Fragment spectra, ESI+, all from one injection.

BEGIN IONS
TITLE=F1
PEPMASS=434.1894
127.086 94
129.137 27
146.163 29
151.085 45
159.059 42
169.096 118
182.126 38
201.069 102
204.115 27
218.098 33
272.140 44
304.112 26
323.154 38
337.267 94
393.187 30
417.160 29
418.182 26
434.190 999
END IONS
Losses from the precursor: NH3 to 417.160. By mass alone: 129.137 C7H17N2+. No confident formula. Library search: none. Retention 0.6 min.

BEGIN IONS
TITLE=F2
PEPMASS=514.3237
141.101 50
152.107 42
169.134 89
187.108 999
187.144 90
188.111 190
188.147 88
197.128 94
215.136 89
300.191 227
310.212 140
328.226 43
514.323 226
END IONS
Likely formula C24H43N5O7 ([M+H]+, ion C24H44N5O7+). Retention 3.6 min.

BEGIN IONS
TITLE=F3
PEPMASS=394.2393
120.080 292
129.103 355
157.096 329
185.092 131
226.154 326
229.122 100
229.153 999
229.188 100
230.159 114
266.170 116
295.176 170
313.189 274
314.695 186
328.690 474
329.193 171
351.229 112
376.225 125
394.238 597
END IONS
By mass alone: 129.103 C6H13N2O+, 120.080 C8H10N+. No confident formula. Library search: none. Retention 3.8 min.

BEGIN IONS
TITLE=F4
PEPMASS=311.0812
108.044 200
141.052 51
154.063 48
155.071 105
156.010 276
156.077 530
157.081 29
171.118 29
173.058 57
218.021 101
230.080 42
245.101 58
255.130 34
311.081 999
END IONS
Likely Sulfadimethoxine, COc1cc(NS(=O)(=O)c2ccc(N)cc2)nc(OC)n1 (C12H14N4O4S, [M+H]+). Likely class: Benzene and substituted derivatives. Retention 4.2 min.
Possible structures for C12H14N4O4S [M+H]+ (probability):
  Sulfadimethoxine, COc1cc(NS(=O)(=O)c2ccc(N)cc2)nc(OC)n1, p=77%
  sulphamoprine, COc1cc(OC)nc(NS(=O)(=O)c2ccc(N)cc2)n1, p=9%
  Sulfadoxine, COc1ncnc(NS(=O)(=O)c2ccc(N)cc2)c1OC, p=5%
  something else, p=9%

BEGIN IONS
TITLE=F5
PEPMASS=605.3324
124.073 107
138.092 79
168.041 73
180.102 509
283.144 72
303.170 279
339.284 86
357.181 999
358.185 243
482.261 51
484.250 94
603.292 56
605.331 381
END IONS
Likely formula C34H44N4O6 ([M+H]+, ion C34H45N4O6+). Likely class: Tetrapyrroles and derivatives. This scan alone may not settle the call. Retention 4.6 min.
Possible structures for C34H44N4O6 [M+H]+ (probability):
  C=CC1=C(C)C(Cc2[nH]c(CC3N=C(CC4NC(=O)C(C)C4=CC)C(C)=C3CCC(=O)O)c(CCC(=O)OC)c2C)NC1=O, p=10%
  something else, p=90%

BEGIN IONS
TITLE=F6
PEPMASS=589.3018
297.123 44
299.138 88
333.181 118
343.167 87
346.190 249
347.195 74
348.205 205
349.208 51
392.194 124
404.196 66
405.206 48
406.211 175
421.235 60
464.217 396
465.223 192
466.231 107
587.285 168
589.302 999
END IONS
Likely formula C33H40N4O6 ([M+H]+, ion C33H41N4O6+). Likely class: Tetrapyrroles and derivatives. Retention 4.7 min.
Possible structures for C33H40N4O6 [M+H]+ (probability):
  CC=C1C(=CC2=NC(=Cc3[nH]c(CC4NC(=O)C(CC)=C4C)c(C)c3CCC(=O)O)C(CCC(=O)O)=C2C)NC(=O)C1C (in silico), p=10%
  something else, p=90%

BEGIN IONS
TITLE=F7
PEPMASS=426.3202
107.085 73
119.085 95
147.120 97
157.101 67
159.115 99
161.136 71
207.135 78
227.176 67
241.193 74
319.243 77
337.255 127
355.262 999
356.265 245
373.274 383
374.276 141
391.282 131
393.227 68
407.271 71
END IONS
Losses from the precursor: H2O + NH3 to 391.282. Likely cholic acid, CC(CCC(=O)O)C1CCC2C3C(O)CC4CC(O)CCC4(C)C3CC(O)C12C or a close isomer (C24H40O5, [M+NH4]+). Likely class: Steroids and steroid derivatives. This scan alone may not settle the call. Retention 4.7 min.
Possible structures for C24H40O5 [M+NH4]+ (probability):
  cholic acid, CC(CCC(=O)O)C1CCC2C3C(O)CC4CC(O)CCC4(C)C3CC(O)C12C, p=20%
  Muricholic acid, CC(CCC(=O)O)C1CCC2C3C(O)C(O)C4CC(O)CCC4(C)C3CCC12C, p=9%
  1,3,12-Trihydroxycholan-24-oic acid, CC(CCC(=O)O)C1CCC2C3CCC4CC(O)CC(O)C4(C)C3CC(O)C12C, p=3%
  6a,12a-Dihydroxylithocholic acid, CC(CCC(=O)O)C1CCC2C3CC(O)C4CC(O)CCC4(C)C3CC(O)C12C, p=3%
  something else, p=65%

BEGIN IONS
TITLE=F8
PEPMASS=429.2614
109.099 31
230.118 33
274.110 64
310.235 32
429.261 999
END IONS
Ion formula probably C24H38NaO5+. Retention 5.0 min.

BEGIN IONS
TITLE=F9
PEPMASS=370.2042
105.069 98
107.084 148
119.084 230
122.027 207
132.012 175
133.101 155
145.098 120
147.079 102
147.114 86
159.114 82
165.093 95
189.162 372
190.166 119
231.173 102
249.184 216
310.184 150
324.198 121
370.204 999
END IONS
Losses from the precursor: CH2O2 to 324.198. Ion formula C19H32NO4S+; adduct and structure open. This scan alone may not settle the call. Retention 5.1 min.

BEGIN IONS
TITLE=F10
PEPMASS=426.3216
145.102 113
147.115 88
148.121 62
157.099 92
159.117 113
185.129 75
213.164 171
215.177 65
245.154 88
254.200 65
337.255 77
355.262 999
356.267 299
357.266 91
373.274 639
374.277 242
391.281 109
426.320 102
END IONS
Likely cholic acid, CC(CCC(=O)O)C1CCC2C3C(O)CC4CC(O)CCC4(C)C3CC(O)C12C or a close isomer (C24H40O5, [M+NH4]+). Likely class: Steroids and steroid derivatives. This scan alone may not settle the call. Retention 5.2 min.
Possible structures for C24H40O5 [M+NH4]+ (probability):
  cholic acid, CC(CCC(=O)O)C1CCC2C3C(O)CC4CC(O)CCC4(C)C3CC(O)C12C, p=33%
  Muricholic acid, CC(CCC(=O)O)C1CCC2C3C(O)C(O)C4CC(O)CCC4(C)C3CCC12C, p=14%
  1,3,12-Trihydroxycholan-24-oic acid, CC(CCC(=O)O)C1CCC2C3CCC4CC(O)CC(O)C4(C)C3CC(O)C12C, p=4%
  avicholic acid, CC(CCC(=O)O)C1C(O)CC2C3C(O)CC4CC(O)CCC4(C)C3CCC21C, p=4%
  6a,12a-Dihydroxylithocholic acid, CC(CCC(=O)O)C1CCC2C3CC(O)C4CC(O)CCC4(C)C3CC(O)C12C, p=3%
  something else, p=42%

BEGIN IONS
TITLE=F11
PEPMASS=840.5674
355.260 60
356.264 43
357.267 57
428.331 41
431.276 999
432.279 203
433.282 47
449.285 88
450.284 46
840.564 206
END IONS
Ion formula probably C48H80NaO10+. The selected precursor is its M+1 isotope peak. Retention 5.2 min.

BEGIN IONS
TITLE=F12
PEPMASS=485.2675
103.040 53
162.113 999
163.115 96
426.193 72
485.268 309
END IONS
By mass alone: 162.113 C7H16NO3+. Formula candidates: C24H41N2O6S+ (score 0.12, explains 84%). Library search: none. Retention 5.3 min.

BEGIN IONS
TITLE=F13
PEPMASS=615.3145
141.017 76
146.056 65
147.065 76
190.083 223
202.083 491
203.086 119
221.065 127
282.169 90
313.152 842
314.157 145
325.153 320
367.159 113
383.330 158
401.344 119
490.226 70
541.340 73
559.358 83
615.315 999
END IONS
[M+Na]+ of C33H44N4O6; best candidate, uncertain: Urobilinogen, CCC1=C(C)C(Cc2[nH]c(Cc3[nH]c(CC4NC(=O)C(C)=C4CC)c(C)c3CCC(=O)O)c(CCC(=O)O)c2C)NC1=O. Likely class: Tetrapyrroles and derivatives. Retention 5.3 min.
Possible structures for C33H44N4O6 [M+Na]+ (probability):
  Urobilinogen, CCC1=C(C)C(Cc2[nH]c(Cc3[nH]c(CC4NC(=O)C(C)=C4CC)c(C)c3CCC(=O)O)c(CCC(=O)O)c2C)NC1=O, p=69%
  CCC1=C(C)C(Cc2[nH]c(Cc3[nH]c(CC4NC(=O)C(CC)=C4C)c(C)c3CCC(=O)O)c(CCC(=O)O)c2C)NC1=O, p=8%
  something else, p=23%

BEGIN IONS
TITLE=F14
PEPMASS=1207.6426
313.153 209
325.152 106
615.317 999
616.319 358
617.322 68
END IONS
Ion formula C66H88N8NaO12+; adduct and structure open. Much of the strong signal is not assigned to this ion. Retention 5.4 min.

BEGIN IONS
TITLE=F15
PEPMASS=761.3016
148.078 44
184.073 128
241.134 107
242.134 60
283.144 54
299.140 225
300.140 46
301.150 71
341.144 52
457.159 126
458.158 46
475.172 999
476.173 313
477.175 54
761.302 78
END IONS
[M+H]+ of C39H44N4O12; a weak lead is C=CC1=C(C)C(=Cc2[nH]c(Cc3[nH]c(C=C4NC(=O)C(C)=C4C=C)c(C)c3CCC(=O)O)c(CCC(=O)OC3C(O)OC(C(=O)O)C(O)C3O)c2C)NC1=O or something close to it. Likely class: Tetrapyrroles and derivatives. Retention 5.5 min.
Possible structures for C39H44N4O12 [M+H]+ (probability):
  Bilirubin glucuronide, C=CC1=C(C)C(=Cc2[nH]c(Cc3[nH]c(C=C4NC(=O)C(C)=C4C=C)c(C)c3CCC(=O)O)c(CCC(=O)OC3OC(C(=O)O)C(O)C(O)C3O)c2C)NC1=O, p=22%
  mono(glucosyluronic acid)bilirubin, C=CC1=C(C)C(=Cc2[nH]c(Cc3[nH]c(C=C4NC(=O)C(C)=C4C=C)c(C)c3CCC(=O)OC3OC(C(=O)O)C(O)C(O)C3O)c(CCC(=O)O)c2C)NC1=O, p=13%
  C=CC1=C(C)C(=Cc2[nH]c(Cc3[nH]c(C=C4NC(=O)C(C)=C4C=C)c(C)c3CCC(=O)O)c(CCC(=O)OC3C(O)OC(C(=O)O)C(O)C3O)c2C)NC1=O, p=12%
  C=CC1=C(C)C(=Cc2[nH]c(Cc3[nH]c(C=C4NC(=O)C(C)=C4C=C)c(C)c3CCC(=O)OC3C(O)C(O)OC(C(=O)O)C3O)c(CCC(=O)O)c2C)NC1=O, p=4%
  C=CC1=C(C)C(=Cc2[nH]c(Cc3[nH]c(C=C4NC(=O)C(C)=C4C=C)c(C)c3CCC(=O)O)c(CCC(=O)OC3C(O)C(O)OC(C(=O)O)C3O)c2C)NC1=O, p=3%
  something else, p=46%

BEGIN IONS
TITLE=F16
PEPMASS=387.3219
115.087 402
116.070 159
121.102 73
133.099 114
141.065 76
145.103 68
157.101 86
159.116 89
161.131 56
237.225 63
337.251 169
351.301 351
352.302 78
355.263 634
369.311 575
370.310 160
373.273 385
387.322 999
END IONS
Losses from the precursor: H2O to 369.311, 2 H2O to 351.301. Ion formula probably C21H43N2O4+. This scan alone may not settle the call. Retention 5.6 min.

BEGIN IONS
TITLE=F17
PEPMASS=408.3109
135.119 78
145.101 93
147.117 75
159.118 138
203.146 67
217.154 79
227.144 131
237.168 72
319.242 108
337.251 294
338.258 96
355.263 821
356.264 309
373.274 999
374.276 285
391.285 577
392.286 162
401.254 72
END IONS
Losses from the precursor: NH3 to 391.285, H2O + NH3 to 373.274. Likely 3a,7k-chenodeoxy-cholic-acid, CC(CCC(=O)O)C1CCC2C3C(=O)CC4CC(O)CCC4(C)C3CCC12C or a close isomer (C24H38O4, [M+NH4]+). Likely class: Steroids and steroid derivatives. Retention 5.6 min.
Possible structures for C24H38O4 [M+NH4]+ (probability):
  3a,7k-chenodeoxy-cholic-acid, CC(CCC(=O)O)C1CCC2C3C(=O)CC4CC(O)CCC4(C)C3CCC12C, p=46%
  CC(CCC(=O)O)C1CCC2C3CC(=O)C4CC(O)CCC4(C)C3CCC12C, p=16%
  3beta-Hydroxy-11-oxo-5beta-cholan-24-oic Acid, CC(CCC(=O)O)C1CCC2C3CCC4CC(O)CCC4(C)C3C(=O)CC12C, p=15%
  12alpha-hydroxy-3-oxo-5beta-cholan-24-oate, CC(CCC(=O)O)C1CCC2C3CCC4CC(=O)CCC4(C)C3CC(O)C12C, p=8%
  something else, p=15%

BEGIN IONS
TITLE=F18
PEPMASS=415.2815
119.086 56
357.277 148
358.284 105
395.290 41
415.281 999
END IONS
Likely formula C24H40O4 ([M+Na]+, ion C24H40NaO4+). Likely class: Steroids and steroid derivatives. Retention 5.9 min.
Possible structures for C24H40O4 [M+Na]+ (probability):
  Deoxycholic acid, CC(CCC(=O)O)C1CCC2C3CCC4CC(O)CCC4(C)C3CC(O)C12C, p=32%
  Isodeoxycholic acid, CC(CCC(=O)O)C1CCC2C3C(O)CC4CCCCC4(C)C3CC(O)C12C, p=7%
  2beta,3alpha-Dihydroxy-5beta-cholan-24-oic Acid, CC(CCC(=O)O)C1CCC2C3CCC4CC(O)C(O)CC4(C)C3CCC12C, p=5%
  something else, p=56%

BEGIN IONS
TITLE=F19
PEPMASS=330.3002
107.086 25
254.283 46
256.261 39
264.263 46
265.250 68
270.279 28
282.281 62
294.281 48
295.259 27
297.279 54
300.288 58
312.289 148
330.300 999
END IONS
Losses from the precursor: H2O to 312.289, CH2O to 300.288, C2H4O2 to 270.279. Likely formula C19H39NO3 ([M+H]+, ion C19H40NO3+). Retention 6.5 min.

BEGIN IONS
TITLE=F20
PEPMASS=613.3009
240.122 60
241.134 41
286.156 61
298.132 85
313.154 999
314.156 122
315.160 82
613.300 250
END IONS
[M+H]+ of C35H40N4O6; a weak lead is C=CC1=C(C)C(=Cc2[nH]c(Cc3[nH]c(C=C4NC(=O)C(C=C)=C4C)c(C)c3CCC(=O)OC)c(CCC(=O)OC)c2C)NC1=O or something close to it. Likely class: Tetrapyrroles and derivatives. Retention 7.3 min.
Possible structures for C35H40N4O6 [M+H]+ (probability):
  C=CC1=C(C)C(=Cc2[nH]c(Cc3[nH]c(C=C4NC(=O)C(C)=C4C=C)c(C)c3CCC(=O)OC)c(CCC(=O)OC)c2C)NC1=O, p=30%
  C=CC1=C(C)C(=O)NC1=Cc1[nH]c(Cc2[nH]c(C=C3NC(=O)C(C)=C3C=C)c(C)c2CCC(=O)OC)c(CCC(=O)OC)c1C, p=17%
  C=CC1=C(C)C(=Cc2[nH]c(Cc3[nH]c(C=C4NC(=O)C(C=C)=C4C)c(C)c3C(C)CC(=O)O)c(C(C)CC(=O)O)c2C)NC1=O, p=8%
  C=CC1=C(C)C(=Cc2[nH]c(Cc3[nH]c(C=C4NC(=O)C(C=C)=C4C)c(C)c3CCC(=O)OC)c(CCC(=O)OC)c2C)NC1=O, p=7%
  C=CC1=C(C)C(=O)NC1=Cc1[nH]c(Cc2[nH]c(C=C3NC(=O)C(C)=C3C=C)c(C)c2CC(C)C(=O)O)c(CC(C)C(=O)O)c1C, p=4%
  something else, p=34%

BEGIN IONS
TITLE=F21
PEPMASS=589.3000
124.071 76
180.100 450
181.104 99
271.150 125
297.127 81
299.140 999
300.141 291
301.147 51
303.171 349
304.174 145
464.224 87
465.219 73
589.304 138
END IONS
[M+H]+ of C33H40N4O6; a weak lead is C=CC1=C(C)C(Cc2[nH]c(Cc3[nH]c(C=C4NC(=O)C(C)=C4CC)c(C)c3CCC(=O)O)c(CCC(=O)O)c2C)NC1=O or something close to it. Likely class: Tetrapyrroles and derivatives. Retention 7.3 min.

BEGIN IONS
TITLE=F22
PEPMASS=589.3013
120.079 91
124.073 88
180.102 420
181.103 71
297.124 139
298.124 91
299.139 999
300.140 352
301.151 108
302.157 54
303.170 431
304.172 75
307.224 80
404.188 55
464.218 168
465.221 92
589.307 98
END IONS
[M+H]+ of C33H40N4O6; a weak lead is C=CC1=C(C)C(Cc2[nH]c(Cc3[nH]c(C=C4NC(=O)C(C)=C4CC)c(C)c3CCC(=O)O)c(CCC(=O)O)c2C)NC1=O or something close to it. Likely class: Tetrapyrroles and derivatives. Retention 7.9 min.

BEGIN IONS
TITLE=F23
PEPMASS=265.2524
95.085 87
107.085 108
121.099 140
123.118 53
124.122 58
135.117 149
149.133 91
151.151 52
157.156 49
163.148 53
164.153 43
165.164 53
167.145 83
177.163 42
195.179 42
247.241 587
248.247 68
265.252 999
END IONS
Losses from the precursor: H2O to 247.241. Likely formula C18H32O ([M+H]+, ion C18H33O+). Retention 8.1 min.

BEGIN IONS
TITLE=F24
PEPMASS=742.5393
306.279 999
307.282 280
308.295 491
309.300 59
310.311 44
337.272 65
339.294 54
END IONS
Likely LNAPE 18:1/N-18:2, CCCCCC=CCC=CCCCCCCCC(=O)NCCOP(=O)(O)OCC(O)COC(=O)CCCCCCCC=CCCCCCCCC or a close isomer (C41H76NO8P, [M+H]+). Likely class: Glycerophospholipids. Retention 8.4 min.
Possible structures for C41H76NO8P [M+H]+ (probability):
  LNAPE 18:1/N-18:2, CCCCCC=CCC=CCCCCCCCC(=O)NCCOP(=O)(O)OCC(O)COC(=O)CCCCCCCC=CCCCCCCCC, p=27%
  something else, p=73%

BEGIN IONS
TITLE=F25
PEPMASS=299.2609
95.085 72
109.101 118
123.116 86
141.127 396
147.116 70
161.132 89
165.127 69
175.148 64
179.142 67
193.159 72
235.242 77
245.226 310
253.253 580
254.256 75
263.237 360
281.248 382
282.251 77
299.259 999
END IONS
By mass alone: 95.085 C7H11+. No confident formula. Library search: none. Retention 8.4 min.

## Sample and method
Organism or sample type: Homo sapiens
Mass spectrometer: maXis
Study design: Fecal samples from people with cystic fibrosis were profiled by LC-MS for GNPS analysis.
Clinical group: cystic fibrosis
Material: feces
Data set: CF Fecal study
Keywords: cystic fibrosis, fecal
MassIVE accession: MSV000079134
